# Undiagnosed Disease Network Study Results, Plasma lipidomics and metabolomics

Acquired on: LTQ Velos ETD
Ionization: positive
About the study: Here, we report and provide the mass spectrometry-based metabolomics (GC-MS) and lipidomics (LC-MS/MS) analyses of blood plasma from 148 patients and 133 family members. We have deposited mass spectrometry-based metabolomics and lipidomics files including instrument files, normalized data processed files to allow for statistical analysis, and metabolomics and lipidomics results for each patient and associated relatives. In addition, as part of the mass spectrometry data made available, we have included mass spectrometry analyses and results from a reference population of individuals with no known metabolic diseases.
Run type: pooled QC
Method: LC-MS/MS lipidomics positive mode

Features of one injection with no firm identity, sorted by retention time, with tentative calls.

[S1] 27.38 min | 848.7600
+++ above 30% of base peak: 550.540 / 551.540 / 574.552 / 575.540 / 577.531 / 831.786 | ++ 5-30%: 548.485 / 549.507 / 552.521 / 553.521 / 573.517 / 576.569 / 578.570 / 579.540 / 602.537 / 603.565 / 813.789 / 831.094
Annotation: Tentative composition C53H100NO6+. What was isolated is the M+2 isotope of that ion.

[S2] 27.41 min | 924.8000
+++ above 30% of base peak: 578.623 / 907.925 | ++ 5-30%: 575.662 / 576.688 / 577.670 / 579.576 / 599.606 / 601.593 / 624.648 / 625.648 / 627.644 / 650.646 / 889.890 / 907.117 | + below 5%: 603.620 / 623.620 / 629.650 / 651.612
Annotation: Tentative composition C59H106NO6+. This scan alone may not settle the call.

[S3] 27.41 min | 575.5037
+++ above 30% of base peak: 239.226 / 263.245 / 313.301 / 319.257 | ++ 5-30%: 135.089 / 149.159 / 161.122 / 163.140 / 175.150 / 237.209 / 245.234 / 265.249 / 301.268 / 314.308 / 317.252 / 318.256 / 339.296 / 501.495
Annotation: Composition C37H67O4+; not identified further. This scan alone may not settle the call.

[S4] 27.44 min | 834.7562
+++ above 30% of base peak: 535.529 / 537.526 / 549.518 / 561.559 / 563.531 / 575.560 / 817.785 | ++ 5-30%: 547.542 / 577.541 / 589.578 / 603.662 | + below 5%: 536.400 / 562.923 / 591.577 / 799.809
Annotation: Tentative composition C52H100NO6+. This scan alone may not settle the call.

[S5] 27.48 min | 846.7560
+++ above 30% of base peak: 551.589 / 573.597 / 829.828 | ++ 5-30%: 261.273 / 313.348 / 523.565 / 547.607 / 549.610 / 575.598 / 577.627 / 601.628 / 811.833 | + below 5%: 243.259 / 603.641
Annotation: Composition C53H100NO6+; not identified further. This scan alone may not settle the call.

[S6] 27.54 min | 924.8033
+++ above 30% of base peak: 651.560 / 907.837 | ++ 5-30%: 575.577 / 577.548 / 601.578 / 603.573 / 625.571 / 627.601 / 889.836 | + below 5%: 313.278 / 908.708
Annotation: Tentative composition C59H106NO6+.

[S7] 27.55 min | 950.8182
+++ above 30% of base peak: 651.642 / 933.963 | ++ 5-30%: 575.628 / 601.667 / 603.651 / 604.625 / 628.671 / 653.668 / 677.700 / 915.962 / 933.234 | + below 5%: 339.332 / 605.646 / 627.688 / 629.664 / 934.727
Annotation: Tentative composition C61H108NO6+. This scan alone may not settle the call. Some main peaks are unassigned, so the spectrum may be mixed.

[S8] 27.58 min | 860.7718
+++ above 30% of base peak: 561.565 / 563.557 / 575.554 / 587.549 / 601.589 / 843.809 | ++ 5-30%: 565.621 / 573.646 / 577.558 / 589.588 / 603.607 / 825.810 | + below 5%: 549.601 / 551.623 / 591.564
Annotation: Composition C54H102NO6+; not identified further. This scan alone may not settle the call.
